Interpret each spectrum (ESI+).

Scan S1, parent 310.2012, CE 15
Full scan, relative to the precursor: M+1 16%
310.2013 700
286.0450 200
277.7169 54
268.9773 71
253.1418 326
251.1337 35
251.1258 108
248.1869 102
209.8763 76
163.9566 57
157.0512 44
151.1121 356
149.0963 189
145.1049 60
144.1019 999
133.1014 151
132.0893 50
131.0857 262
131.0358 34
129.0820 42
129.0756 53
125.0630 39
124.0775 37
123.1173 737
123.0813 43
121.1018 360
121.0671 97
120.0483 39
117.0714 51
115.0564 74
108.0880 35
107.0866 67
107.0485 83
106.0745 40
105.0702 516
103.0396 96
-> A weak lead: CAR 10:3, C17H27NO4, [M+H]+. Observed at 375 s.
Fragment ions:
m/z 310.2013 C17H28NO4+ (precursor)
m/z 253.1418 C14H21O4+
m/z 151.1121 C10H15O+
m/z 149.0963 C10H13O+
m/z 144.1019 C7H14NO2+
m/z 133.1014 C10H13+
m/z 131.0857 C10H11+
m/z 123.1173 C9H15+
m/z 123.0813 C8H11O+
m/z 121.1018 C9H13+
m/z 117.0714 C9H9+
m/z 107.0866 C8H11+
m/z 107.0485 C7H7O+
m/z 105.0702 C8H9+
m/z 103.0396 C4H7O3+

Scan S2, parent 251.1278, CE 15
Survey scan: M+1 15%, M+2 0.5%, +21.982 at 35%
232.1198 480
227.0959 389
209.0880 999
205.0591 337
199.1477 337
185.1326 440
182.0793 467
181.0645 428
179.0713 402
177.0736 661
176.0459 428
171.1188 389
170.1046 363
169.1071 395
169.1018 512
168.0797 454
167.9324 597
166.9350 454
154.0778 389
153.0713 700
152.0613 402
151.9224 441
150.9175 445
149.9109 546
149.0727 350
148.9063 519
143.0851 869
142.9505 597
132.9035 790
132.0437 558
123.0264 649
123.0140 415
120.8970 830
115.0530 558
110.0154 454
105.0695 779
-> Tentative composition C14H19O4+. Much of the strong signal is not assigned to this ion. Observed at 376 s.

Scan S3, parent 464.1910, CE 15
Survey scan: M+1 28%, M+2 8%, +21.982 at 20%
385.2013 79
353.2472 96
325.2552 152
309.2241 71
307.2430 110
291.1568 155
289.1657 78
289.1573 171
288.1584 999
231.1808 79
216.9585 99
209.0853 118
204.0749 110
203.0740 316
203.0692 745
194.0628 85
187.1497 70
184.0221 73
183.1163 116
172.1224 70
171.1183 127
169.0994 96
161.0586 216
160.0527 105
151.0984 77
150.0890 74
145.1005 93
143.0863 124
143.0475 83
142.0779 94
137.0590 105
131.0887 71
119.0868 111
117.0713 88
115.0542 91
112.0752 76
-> Likely formula C23H29NO9 ([M+H]+, ion C23H30NO9+). A better scan would help confirm this. Observed at 377 s.
Fragment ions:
m/z 291.1568 C17H23O4+
m/z 289.1657 C14H25O6+
m/z 289.1573 C21H21O+
m/z 288.1584 C17H22NO3+
m/z 203.0692 C12H11O3+
m/z 187.1497 C14H19+
m/z 183.1163 C14H15+
m/z 171.1183 C13H15+
m/z 161.0586 C10H9O2+
m/z 145.1005 C11H13+
m/z 143.0863 C11H11+
m/z 137.0590 C8H9O2+
m/z 119.0868 C9H11+
m/z 117.0713 C9H9+
m/z 115.0542 C9H7+
m/z 112.0752 C6H10NO+
Structure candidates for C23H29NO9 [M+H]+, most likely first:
18% COc1cc(C=CC=CC(=O)N2CCCCC2)ccc1OC1OC(C(=O)O)C(O)C(O)C1O (in silico)
82% something else

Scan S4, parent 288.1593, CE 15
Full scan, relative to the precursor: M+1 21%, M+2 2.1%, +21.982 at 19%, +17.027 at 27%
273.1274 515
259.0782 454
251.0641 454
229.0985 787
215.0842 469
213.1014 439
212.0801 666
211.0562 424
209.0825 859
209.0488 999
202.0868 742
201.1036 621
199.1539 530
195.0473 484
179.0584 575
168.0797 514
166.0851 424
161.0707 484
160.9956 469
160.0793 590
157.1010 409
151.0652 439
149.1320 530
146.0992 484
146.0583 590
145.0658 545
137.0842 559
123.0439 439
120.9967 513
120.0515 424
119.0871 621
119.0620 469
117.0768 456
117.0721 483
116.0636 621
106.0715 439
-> Tentative composition C17H22NO3+. Much of the strong signal is not assigned to this ion. Observed at 377 s.

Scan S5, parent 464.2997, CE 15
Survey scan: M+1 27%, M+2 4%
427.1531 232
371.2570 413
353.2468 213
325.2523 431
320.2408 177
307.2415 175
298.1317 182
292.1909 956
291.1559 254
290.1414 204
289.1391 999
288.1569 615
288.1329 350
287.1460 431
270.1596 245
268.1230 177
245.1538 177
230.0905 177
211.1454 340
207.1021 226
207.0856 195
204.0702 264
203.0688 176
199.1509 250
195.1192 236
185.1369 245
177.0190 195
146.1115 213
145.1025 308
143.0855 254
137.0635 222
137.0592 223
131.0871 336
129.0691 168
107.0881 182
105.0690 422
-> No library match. Formula: undetermined. By mass alone: 145.1025 C11H13+, 143.0855 C11H11+. Observed at 380 s.

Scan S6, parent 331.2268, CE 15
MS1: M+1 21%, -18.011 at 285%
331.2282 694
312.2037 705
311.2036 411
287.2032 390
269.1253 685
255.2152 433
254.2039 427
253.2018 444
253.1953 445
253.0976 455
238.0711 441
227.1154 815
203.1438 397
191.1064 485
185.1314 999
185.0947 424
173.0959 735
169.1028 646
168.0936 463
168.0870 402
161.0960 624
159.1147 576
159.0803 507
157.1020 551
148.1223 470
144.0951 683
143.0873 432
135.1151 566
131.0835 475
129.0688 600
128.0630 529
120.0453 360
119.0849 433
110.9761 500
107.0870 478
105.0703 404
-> Tentative composition C21H31O3+. Observed at 382 s.

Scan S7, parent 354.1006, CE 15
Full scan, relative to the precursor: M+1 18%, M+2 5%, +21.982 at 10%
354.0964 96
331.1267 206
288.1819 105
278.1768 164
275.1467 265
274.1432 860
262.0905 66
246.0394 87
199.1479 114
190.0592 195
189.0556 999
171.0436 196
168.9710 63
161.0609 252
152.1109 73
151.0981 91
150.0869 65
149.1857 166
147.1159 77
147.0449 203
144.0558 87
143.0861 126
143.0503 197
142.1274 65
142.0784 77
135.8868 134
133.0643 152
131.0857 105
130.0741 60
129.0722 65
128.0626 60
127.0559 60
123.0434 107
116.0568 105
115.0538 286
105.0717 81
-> Tentative composition C16H20NO6S+. Observed at 383 s.
Fragment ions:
m/z 274.1432 C16H20NO3+
m/z 262.0905 C14H16NO2S+
m/z 246.0394 C12H8NO5+
m/z 199.1479 C15H19+
m/z 189.0556 C11H9O3+
m/z 171.0436 C11H7O2+
m/z 161.0609 C10H9O2+
m/z 147.1159 C11H15+
m/z 147.0449 C9H7O2+
m/z 143.0861 C11H11+
m/z 143.0503 C10H7O+
m/z 133.0643 C9H9O+
m/z 131.0857 C10H11+
m/z 129.0722 C7H13S+
m/z 123.0434 C7H7O2+
m/z 115.0538 C9H7+

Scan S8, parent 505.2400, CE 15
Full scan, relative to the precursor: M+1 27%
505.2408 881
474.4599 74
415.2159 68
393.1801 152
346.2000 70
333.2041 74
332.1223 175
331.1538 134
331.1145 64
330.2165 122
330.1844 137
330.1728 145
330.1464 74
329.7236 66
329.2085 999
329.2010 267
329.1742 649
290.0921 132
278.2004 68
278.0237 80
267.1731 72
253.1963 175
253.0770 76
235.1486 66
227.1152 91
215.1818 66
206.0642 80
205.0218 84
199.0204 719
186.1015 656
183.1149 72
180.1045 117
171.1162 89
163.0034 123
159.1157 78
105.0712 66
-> Tentative composition C25H38NaO9+. A better scan would help confirm this. Observed at 384 s.
Fragment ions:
m/z 505.2408 C25H38NaO9+ (precursor)
m/z 331.1145 C16H20NaO6+
m/z 329.2085 C19H30NaO3+
m/z 253.1963 C19H25+
m/z 235.1486 C18H19+
m/z 199.0204 C6H8NaO6+
m/z 171.1162 C13H15+
m/z 105.0712 C8H9+

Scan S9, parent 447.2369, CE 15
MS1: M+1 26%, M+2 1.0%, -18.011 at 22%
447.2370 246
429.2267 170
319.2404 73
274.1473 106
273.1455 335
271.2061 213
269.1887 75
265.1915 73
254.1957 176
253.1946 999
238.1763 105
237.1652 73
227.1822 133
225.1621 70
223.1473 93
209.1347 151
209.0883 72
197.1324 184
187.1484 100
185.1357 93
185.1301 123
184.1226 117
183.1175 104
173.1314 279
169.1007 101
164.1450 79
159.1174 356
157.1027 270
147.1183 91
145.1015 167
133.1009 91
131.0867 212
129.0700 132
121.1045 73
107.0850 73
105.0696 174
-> Tentative composition C25H35O7+. Observed at 385 s.
Fragment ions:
m/z 447.2370 C25H35O7+ (precursor)
m/z 429.2267 C25H33O6+
m/z 271.2061 C19H27O+
m/z 269.1887 C19H25O+
m/z 253.1946 C19H25+
m/z 237.1652 C18H21+
m/z 225.1621 C17H21+
m/z 223.1473 C17H19+
m/z 197.1324 C15H17+
m/z 187.1484 C14H19+
m/z 183.1175 C14H15+
m/z 173.1314 C13H17+
m/z 169.1007 C13H13+
m/z 159.1174 C12H15+
m/z 157.1027 C12H13+
m/z 147.1183 C11H15+
m/z 145.1015 C11H13+
m/z 133.1009 C10H13+
m/z 131.0867 C10H11+
m/z 129.0700 C10H9+
m/z 107.0850 C8H11+
m/z 105.0696 C8H9+

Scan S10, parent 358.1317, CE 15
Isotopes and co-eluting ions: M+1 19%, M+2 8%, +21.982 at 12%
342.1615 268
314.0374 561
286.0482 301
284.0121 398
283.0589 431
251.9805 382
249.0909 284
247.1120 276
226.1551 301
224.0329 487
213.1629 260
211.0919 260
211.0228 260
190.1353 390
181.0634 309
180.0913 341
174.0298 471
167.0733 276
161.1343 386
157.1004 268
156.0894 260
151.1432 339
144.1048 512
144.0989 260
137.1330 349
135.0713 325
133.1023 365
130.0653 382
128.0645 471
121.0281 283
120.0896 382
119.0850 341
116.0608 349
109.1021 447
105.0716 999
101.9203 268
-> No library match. Formula: undetermined. By mass alone: 137.1330 C10H17+, 133.1023 C10H13+, 130.0653 C9H8N+, 109.1021 C8H13+. Often a marker: 130.0653 (indole methylene); isomers are possible. Observed at 385 s.

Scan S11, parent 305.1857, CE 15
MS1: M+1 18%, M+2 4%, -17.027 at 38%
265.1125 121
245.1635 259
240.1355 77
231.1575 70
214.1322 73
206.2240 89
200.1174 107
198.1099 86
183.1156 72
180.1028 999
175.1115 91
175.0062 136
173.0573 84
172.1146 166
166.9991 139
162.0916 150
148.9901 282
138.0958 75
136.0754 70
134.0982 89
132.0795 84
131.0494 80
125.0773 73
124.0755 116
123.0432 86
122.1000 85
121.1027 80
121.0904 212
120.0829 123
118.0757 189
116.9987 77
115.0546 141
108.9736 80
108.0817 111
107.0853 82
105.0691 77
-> Tentative composition C17H25N2O3+. This ion alone may not settle the call. Observed at 390 s.
Fragment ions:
m/z 245.1635 C15H21N2O+
m/z 183.1156 C14H15+
m/z 180.1028 C10H14NO2+
m/z 175.1115 C12H15O+
m/z 162.0916 C10H12NO+
m/z 136.0754 C8H10NO+
m/z 132.0795 C9H10N+
m/z 131.0494 C9H7O+
m/z 124.0755 C7H10NO+
m/z 123.0432 C7H7O2+
m/z 115.0546 C9H7+
m/z 108.0817 C7H10N+
m/z 107.0853 C8H11+
m/z 105.0691 C8H9+

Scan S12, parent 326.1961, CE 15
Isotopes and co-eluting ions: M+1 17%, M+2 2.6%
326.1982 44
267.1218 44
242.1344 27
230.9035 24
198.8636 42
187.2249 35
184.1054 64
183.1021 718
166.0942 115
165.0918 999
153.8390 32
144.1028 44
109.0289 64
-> Tentative composition C17H28NO5+. Observed at 392 s.
Fragment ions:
m/z 326.1982 C17H28NO5+ (precursor)
m/z 267.1218 C14H19O5+
m/z 183.1021 C10H15O3+
m/z 165.0918 C10H13O2+
m/z 144.1028 C7H14NO2+
m/z 109.0289 C6H5O2+

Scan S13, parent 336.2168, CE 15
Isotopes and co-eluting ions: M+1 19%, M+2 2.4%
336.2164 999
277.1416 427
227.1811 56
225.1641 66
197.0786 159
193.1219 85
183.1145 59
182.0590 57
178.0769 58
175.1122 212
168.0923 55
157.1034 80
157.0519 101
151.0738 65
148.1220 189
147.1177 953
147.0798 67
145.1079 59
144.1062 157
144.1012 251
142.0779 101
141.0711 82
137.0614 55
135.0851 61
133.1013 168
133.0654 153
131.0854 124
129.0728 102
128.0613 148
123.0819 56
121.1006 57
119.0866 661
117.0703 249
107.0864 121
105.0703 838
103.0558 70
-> Likely formula C19H29NO4 ([M+H]+, ion C19H30NO4+). Observed at 393 s.
Fragment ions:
m/z 336.2164 C19H30NO4+ (precursor)
m/z 277.1416 C16H21O4+
m/z 227.1811 C17H23+
m/z 225.1641 C17H21+
m/z 193.1219 C12H17O2+
m/z 182.0590 C12H8NO+
m/z 175.1122 C12H15O+
m/z 147.1177 C11H15+
m/z 147.0798 C10H11O+
m/z 144.1012 C7H14NO2+
m/z 141.0711 C11H9+
m/z 133.1013 C10H13+
m/z 133.0654 C9H9O+
m/z 131.0854 C10H11+
m/z 123.0819 C8H11O+
m/z 121.1006 C9H13+
m/z 119.0866 C9H11+
m/z 117.0703 C9H9+
m/z 107.0864 C8H11+
m/z 105.0703 C8H9+

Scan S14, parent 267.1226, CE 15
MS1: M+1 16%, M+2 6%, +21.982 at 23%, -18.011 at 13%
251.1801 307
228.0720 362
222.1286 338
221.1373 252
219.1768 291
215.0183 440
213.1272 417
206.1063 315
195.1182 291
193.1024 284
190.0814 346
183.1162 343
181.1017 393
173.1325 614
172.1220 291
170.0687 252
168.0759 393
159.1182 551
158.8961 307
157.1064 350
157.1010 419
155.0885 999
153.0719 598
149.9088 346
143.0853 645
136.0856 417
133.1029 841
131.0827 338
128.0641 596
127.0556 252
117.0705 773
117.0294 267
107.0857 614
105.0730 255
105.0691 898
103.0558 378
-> Tentative composition C14H19O5+. Much of the strong signal is not assigned to this ion. Observed at 394 s.

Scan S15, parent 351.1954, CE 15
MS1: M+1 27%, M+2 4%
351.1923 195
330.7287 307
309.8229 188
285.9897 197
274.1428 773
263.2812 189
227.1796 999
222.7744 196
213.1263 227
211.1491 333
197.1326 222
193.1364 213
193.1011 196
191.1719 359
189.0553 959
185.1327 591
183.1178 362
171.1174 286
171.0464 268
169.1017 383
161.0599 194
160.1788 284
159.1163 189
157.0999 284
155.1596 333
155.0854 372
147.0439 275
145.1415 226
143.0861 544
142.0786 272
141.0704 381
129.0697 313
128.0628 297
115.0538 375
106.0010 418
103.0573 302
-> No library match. Formula: undetermined. By mass alone: 171.1174 C13H15+, 169.1017 C13H13+, 155.0854 C12H11+, 143.0861 C11H11+, 141.0704 C11H9+. Observed at 396 s.

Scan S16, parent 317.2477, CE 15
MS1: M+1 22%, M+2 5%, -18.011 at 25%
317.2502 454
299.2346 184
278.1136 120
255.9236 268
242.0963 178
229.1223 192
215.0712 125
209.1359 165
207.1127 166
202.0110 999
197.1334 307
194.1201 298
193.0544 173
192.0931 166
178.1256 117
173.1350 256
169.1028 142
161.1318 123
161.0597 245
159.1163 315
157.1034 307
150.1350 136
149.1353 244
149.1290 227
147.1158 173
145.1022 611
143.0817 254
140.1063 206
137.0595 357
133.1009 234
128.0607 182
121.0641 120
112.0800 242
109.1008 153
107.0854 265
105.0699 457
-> Tentative composition C21H33O2+. Much of the strong signal is not assigned to this ion. Observed at 397 s.

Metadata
Acquired on: Waters SYNAPT G2-S
